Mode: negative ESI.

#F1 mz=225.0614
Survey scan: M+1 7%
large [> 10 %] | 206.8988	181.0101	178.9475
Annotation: Ion formula probably C7H13O8-. Some main peaks are unassigned, so the spectrum may be mixed. It comes off at 393 s. Collision energy 35.

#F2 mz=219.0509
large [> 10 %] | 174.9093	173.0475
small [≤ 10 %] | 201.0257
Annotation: Ion formula probably C8H11O7-. It comes off at 406 s. Collision energy 35.

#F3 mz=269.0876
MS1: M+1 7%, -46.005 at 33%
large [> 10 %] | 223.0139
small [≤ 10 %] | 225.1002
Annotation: Ion formula probably C9H17O9-. This ion alone may not settle the call. Some main peaks are unassigned, so the spectrum may be mixed. It comes off at 397 s. Collision energy 35.

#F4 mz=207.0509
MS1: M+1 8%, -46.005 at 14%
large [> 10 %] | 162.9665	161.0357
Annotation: Ion formula probably C7H11O7-. This ion alone may not settle the call. Some main peaks are unassigned, so the spectrum may be mixed. It comes off at 381 s. Collision energy 35.

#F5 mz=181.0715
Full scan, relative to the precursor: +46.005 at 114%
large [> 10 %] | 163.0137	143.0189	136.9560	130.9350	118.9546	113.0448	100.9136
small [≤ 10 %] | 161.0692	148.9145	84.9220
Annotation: Ion formula probably C6H13O6-. This scan alone may not settle the call. Some main peaks are unassigned, so the spectrum may be mixed. It comes off at 387 s. Collision energy 35.

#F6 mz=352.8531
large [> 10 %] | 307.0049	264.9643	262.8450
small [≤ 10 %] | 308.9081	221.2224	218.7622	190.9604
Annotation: Likely inorganic or metal-containing ion. This scan alone may not settle the call. It comes off at 377 s. Collision energy 35.

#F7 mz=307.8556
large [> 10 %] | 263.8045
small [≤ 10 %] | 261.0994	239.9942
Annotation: Likely inorganic or metal-containing ion. This scan alone may not settle the call. It comes off at 407 s. Collision energy 35.

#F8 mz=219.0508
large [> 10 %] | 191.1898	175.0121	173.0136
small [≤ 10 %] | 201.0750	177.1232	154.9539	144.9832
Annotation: Ion formula probably C8H11O7-. Some main peaks are unassigned, so the spectrum may be mixed. It comes off at 382 s. Collision energy 35.

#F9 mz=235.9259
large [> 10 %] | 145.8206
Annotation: Likely inorganic or metal-containing ion. This scan alone may not settle the call. It comes off at 397 s. Collision energy 35.

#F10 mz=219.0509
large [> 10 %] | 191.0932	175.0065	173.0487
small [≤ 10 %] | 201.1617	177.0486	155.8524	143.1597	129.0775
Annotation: Ion formula probably C8H11O7-. It comes off at 403 s. Collision energy 35.

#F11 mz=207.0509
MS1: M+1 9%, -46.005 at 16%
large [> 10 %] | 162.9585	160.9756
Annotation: Ion formula probably C7H11O7-. This scan alone may not settle the call. Some main peaks are unassigned, so the spectrum may be mixed. It comes off at 375 s. Collision energy 35.

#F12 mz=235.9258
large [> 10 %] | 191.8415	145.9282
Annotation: Likely inorganic or metal-containing ion. It comes off at 371 s. Collision energy 35.

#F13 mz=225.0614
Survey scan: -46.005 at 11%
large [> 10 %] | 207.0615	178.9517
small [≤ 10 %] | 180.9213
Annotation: Ion formula C7H13O8-; adduct and structure open. This scan alone may not settle the call. Some main peaks are unassigned, so the spectrum may be mixed. It comes off at 402 s. Collision energy 35.

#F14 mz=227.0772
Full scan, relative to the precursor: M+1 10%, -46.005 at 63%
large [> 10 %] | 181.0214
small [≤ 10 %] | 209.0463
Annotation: Ion formula probably C7H15O8-. This scan alone may not settle the call. Some main peaks are unassigned, so the spectrum may be mixed. It comes off at 392 s. Collision energy 35.

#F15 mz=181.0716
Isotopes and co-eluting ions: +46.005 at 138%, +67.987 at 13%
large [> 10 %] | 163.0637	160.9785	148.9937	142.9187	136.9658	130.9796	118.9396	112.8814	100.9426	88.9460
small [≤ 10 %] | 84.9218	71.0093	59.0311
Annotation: Ion formula probably C6H13O6-. Some main peaks are unassigned, so the spectrum may be mixed. It comes off at 376 s. Collision energy 35.

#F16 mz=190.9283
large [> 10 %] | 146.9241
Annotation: Likely inorganic or metal-containing ion. It comes off at 371 s. Collision energy 35.

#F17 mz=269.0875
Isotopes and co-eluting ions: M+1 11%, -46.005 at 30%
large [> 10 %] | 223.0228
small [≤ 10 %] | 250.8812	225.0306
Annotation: Ion formula C9H17O9-; adduct and structure open. This scan alone may not settle the call. Some main peaks are unassigned, so the spectrum may be mixed. It comes off at 386 s. Collision energy 35.

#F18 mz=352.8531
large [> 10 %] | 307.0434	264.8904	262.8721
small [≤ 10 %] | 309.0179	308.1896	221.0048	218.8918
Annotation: Likely inorganic or metal-containing ion. This scan alone may not settle the call. It comes off at 381 s. Collision energy 35.

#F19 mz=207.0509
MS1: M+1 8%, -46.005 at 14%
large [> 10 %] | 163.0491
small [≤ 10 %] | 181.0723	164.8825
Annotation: Ion formula C7H11O7-; adduct and structure open. This scan alone may not settle the call. Some main peaks are unassigned, so the spectrum may be mixed. It comes off at 382 s. Collision energy 35.

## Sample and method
Listed for the study as a whole: Petroselinum crispum, blank sample
Instrument: LTQ-FT (Thermo Fisher Scientific)
Sample: cultivar: Paramount; treatment: cultivation shelf grown; tissue: shoot; organism: Petroselinum crispum
Title: LC-MS analysis of parsley
